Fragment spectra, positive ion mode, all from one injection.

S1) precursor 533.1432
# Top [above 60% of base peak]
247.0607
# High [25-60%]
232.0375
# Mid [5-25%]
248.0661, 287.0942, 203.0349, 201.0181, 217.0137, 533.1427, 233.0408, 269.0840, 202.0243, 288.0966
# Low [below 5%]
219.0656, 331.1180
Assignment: Formula candidates: C16H31N4O12P2+ (100% of fragment height). Elutes at 440 s.

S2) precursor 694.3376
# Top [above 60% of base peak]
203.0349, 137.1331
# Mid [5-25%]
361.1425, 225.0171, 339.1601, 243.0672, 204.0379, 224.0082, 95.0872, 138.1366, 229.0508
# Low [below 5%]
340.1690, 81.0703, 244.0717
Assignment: [2M+NH4]+ of C21H22O4; best candidate, uncertain: 8-geranyloxypsoralen, CC(C)=CCCC(C)=CCOc1c2occc2cc2ccc(=O)oc12. This ion alone may not settle the call. Estimated probability 0.52. Elutes at 462 s.
Peak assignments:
- 137.1331 C10H17+
- 203.0349 C11H7O4+
- 229.0508 C13H9O4+
- 243.0672 C14H11O4+
- 339.1601 C21H23O4+

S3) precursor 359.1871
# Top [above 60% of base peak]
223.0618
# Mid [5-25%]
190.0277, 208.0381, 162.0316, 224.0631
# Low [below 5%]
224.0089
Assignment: Formula candidates: C21H27O5+ (82% of fragment height); C22H23N4O+ (81% of fragment height). Elutes at 469 s.

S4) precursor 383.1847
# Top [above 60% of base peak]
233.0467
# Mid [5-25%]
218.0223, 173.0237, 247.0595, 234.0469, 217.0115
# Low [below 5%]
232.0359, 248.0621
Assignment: Tentative composition C21H28NaO5+. Estimated probability 0.66. Elutes at 475 s.
Peak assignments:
- 217.0115 C9H6NaO5+
- 233.0467 C12H9O5+
- 247.0595 C11H12NaO5+

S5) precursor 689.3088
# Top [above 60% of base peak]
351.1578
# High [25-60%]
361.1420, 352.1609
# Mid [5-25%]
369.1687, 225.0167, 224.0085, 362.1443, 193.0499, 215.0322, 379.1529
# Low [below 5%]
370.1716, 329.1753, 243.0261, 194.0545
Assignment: Formula candidates: C39H49N2O5S2+ (100% of fragment height). Elutes at 483 s.

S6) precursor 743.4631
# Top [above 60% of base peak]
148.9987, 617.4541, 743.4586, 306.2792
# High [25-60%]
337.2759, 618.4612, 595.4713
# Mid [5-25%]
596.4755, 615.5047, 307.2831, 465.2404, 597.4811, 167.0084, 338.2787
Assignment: Not annotated. Elutes at 561 s.

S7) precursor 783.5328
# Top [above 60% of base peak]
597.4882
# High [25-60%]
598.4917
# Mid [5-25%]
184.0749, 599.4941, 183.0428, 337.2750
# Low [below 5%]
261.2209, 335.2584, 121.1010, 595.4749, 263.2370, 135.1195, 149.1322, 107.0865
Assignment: Tentative composition C45H77NaO7P+. This ion alone may not settle the call. Estimated probability 0.87. Elutes at 607 s.
Peak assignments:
- 184.0749 C9H12O4+•
- 261.2209 C16H30NaO+

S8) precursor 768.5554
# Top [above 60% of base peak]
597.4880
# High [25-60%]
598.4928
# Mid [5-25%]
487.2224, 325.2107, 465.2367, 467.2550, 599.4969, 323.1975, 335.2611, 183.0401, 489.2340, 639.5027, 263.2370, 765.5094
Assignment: Tentative composition C43H79NO8P+. Estimated probability 0.86. Elutes at 610 s.
Peak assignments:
- 263.2370 C18H31O+
- 335.2611 C21H35O3+

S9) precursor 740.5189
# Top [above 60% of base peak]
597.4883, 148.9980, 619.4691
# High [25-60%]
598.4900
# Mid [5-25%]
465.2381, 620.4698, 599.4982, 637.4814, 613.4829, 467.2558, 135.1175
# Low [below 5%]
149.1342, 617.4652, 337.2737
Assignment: Tentative composition C41H75NO8P+. Likely class: Glycerophospholipids. Estimated probability 0.88. Elutes at 640 s.
Peak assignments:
- 135.1175 C10H15+
- 149.1342 C11H17+
- 337.2737 C21H37O3+
- 467.2558 C25H40O6P+
- 619.4691 C34H68O7P+
- 637.4814 C34H70O8P+

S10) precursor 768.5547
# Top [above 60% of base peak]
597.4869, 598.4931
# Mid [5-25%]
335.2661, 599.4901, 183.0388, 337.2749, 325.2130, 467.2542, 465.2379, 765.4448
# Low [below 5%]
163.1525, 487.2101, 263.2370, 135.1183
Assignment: Tentative composition C43H79NO8P+. Estimated probability 0.78. Elutes at 641 s.
Peak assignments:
- 135.1183 C10H15+
- 263.2370 C18H31O+
- 337.2749 C21H37O3+

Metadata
Source given for the study: food metagenome
Mass spectrometer: maXis
Extract: ethanol-water (19:1)
Food category: food_source_plant
Method: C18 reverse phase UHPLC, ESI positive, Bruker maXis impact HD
Setting: solid material, frozen
Material: Lime_raw
Study: GFOP - Food - Beverage - Data set 1
Tags: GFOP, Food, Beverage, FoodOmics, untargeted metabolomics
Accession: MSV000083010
